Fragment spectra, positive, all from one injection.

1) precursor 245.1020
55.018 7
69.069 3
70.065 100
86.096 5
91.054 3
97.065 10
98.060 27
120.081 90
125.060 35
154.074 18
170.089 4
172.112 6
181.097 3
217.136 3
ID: Fragments with one fitting formula: 125.060 C7H9O2+, 120.081 C8H10N+, 98.060 C5H8NO+, 97.065 C6H9O+, 86.096 C5H12N+, 70.065 C4H8N+, 55.018 C3H3O+. Commonly read as 120.081 (phenylalanine immonium), 70.065 (proline immonium), though other structures fit. Formula: undetermined. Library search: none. Retention time: 2.6 min.

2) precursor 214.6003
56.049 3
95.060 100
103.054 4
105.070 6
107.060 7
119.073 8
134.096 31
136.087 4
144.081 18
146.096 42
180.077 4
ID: Formula: undetermined. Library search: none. Retention time: 2.6 min.

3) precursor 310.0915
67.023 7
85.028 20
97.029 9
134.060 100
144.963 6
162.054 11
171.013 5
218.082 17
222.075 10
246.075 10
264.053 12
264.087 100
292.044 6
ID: Losses from the precursor: C6H8O6 to 134.060. Formula candidates: C14H16NO7+ (68% of fragment height). Top candidate: [M+H]+ of C14H15NO7. Assuming C14H16NO7+: main product ions: 264.087 C13H14NO5+, 246.075 C13H12NO4+, 222.075 C11H12NO4+, 162.054 C9H8NO2+, 134.060 C8H8NO+, 97.029 C5H5O2+, 85.028 C4H5O2+. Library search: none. Retention time: 2.8 min.

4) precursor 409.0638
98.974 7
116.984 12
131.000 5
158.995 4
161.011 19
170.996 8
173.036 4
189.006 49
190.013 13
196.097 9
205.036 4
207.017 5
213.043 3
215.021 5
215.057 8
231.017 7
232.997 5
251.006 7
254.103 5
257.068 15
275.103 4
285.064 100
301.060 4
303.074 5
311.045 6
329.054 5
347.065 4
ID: Formula candidates: C13H18N2O11P+ (88% of fragment height). Top candidate: [M+H]+ of C13H17N2O11P. Assuming C13H18N2O11P+: main product ions: 329.054 C12H14N2O7P+, 303.074 C11H16N2O6P+, 285.064 C11H14N2O5P+, 257.068 C10H14N2O4P+, 254.103 C12H16NO5+, 251.006 C6H8N2O7P+, 231.017 C7H8N2O5P+, 215.057 C8H12N2O3P+, 215.021 C7H8N2O4P+, 207.017 C5H8N2O5P+, 196.097 C10H14NO3+, 189.006 C5H6N2O4P+, 170.996 C5H4N2O3P+, 161.011 C4H6N2O3P+. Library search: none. Retention time: 2.9 min.

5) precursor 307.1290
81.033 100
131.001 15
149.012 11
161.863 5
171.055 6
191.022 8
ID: Best ion formula, uncertain: C15H19N2O5+. Estimated probability 0.51. Retention time: 2.9 min.
Fragment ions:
81.033 = C5H5O+
171.055 = C10H7N2O+

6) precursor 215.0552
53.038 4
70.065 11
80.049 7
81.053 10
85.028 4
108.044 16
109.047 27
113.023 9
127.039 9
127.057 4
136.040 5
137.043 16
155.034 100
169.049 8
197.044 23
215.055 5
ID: Losses from the precursor: H2O to 197.044, C2H4O2 to 155.034. Fragments with one fitting formula: 169.049 C8H9O4+, 155.034 C7H7O4+, 127.039 C6H7O3+, 113.023 C5H5O3+, 108.044 C6H6NO+, 80.049 C5H6N+. Formula: undetermined. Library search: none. Retention time: 3.0 min.

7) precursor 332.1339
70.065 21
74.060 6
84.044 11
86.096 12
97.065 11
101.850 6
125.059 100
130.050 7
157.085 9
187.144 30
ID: Best ion formula, uncertain: C14H22NO8+. Estimated probability 0.51. Retention time: 3.1 min.
Fragment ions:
70.065 = C4H8N+
74.060 = C3H8NO+
84.044 = C4H6NO+
86.096 = C5H12N+
97.065 = C6H9O+
125.059 = C7H9O2+
130.050 = C5H8NO3+
157.085 = C8H13O3+
Possible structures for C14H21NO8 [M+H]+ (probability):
CC1(C)OC2OC(C(=O)NCC(=O)O)C3OC(C)(C)OC3C2O1, p=42%
none of these, p=58%

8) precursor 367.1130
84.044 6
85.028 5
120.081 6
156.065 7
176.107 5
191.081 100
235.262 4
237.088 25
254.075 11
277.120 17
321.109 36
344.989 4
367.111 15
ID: Losses from the precursor: C6H8O6 to 191.081. Fragments with one fitting formula: 120.081 C8H10N+, 85.028 C4H5O2+, 84.044 C4H6NO+. Formula: undetermined. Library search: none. Retention time: 3.1 min.

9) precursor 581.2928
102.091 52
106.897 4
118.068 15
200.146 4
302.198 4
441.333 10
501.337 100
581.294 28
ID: Fragments with one fitting formula: 102.091 C5H12NO+. Formula candidates: C26H49N2O8S2+ (89% of fragment height). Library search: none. Retention time: 3.2 min.

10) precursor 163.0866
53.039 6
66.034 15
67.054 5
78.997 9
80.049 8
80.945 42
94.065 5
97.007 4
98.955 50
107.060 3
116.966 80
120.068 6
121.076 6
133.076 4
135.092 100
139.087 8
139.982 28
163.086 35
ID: Composition C9H11N2O+; not identified further. This ion alone may not settle the call. Much of the strong signal is not assigned to this ion. Retention time: 3.2 min.

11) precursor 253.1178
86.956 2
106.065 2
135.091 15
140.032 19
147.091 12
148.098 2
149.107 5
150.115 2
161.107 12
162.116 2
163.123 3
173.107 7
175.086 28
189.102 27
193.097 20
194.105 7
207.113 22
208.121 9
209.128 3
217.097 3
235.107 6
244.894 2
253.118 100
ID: [M+H]+ of C12H16N2O4; best candidate, uncertain: 3-ethyl-2,5-pyrazinedipropanoic acid, CCc1nc(CCC(=O)O)cnc1CCC(=O)O. Estimated probability 0.55. Retention time: 3.2 min.
Fragment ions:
106.065 = C7H8N+
135.091 = C8H11N2+
147.091 = C9H11N2+
149.107 = C9H13N2+
161.107 = C10H13N2+ (C2H4O4 lost)
163.123 = C10H15N2+ (C2H2O4 lost)
173.107 = C11H13N2+ (CH4O4 lost)
175.086 = C10H11N2O+ (C2H6O3 lost)
189.102 = C11H13N2O+ (CH2O2 + H2O lost)
193.097 = C10H13N2O2+ (C2H4O2 lost)
194.105 = C10H14N2O2+•
207.113 = C11H15N2O2+ (CH2O2 lost)
208.121 = C11H16N2O2+•
209.128 = C11H17N2O2+ (CO2 lost)
217.097 = C12H13N2O2+ (2 H2O lost)
235.107 = C12H15N2O3+ (H2O lost)
253.118 = C12H17N2O4+ (precursor)
Possible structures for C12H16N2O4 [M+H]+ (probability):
3-ethyl-2,5-pyrazinedipropanoic acid, CCc1nc(CCC(=O)O)cnc1CCC(=O)O, p=55%
Cc1nc(CCC(=O)O)c(C)nc1CCC(=O)O, p=11%
none of these, p=34%

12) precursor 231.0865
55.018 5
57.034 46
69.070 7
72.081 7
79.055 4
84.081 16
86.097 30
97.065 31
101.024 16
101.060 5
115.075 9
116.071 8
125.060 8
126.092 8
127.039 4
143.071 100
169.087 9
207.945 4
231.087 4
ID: Fragments with one fitting formula: 115.075 C6H11O2+, 101.024 C4H5O3+, 97.065 C6H9O+, 84.081 C5H10N+, 72.081 C4H10N+, 69.070 C5H9+, 57.034 C3H5O+, 55.018 C3H3O+. Commonly read as 84.081 (lysine or pipecolate immonium), though other structures fit. Formula: undetermined. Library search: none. Retention time: 3.2 min.

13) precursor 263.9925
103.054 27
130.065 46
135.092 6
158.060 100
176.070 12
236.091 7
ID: Formula: undetermined. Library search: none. Retention time: 3.3 min.

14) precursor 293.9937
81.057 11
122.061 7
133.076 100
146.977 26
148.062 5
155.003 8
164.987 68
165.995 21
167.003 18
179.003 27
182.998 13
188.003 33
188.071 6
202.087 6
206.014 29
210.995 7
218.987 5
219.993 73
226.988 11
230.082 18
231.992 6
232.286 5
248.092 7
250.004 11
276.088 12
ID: Losses from the precursor: CO2 to 250.004, C2H2O3 to 219.993. Formula: undetermined. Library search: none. Retention time: 3.4 min.

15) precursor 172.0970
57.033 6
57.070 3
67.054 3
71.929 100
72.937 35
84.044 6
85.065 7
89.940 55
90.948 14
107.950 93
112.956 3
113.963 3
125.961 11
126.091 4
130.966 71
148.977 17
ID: Best ion formula, uncertain: C8H14NO3+. Much of the strong signal is not assigned to this ion. Retention time: 3.6 min.

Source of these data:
Organism: Amycolatopsis japonicum
MS platform: Orbitrap ID-X
Preparation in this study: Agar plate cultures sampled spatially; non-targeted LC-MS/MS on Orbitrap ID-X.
Genotype: EDDS gene deletion mutant
Setting: agar plate
Dataset: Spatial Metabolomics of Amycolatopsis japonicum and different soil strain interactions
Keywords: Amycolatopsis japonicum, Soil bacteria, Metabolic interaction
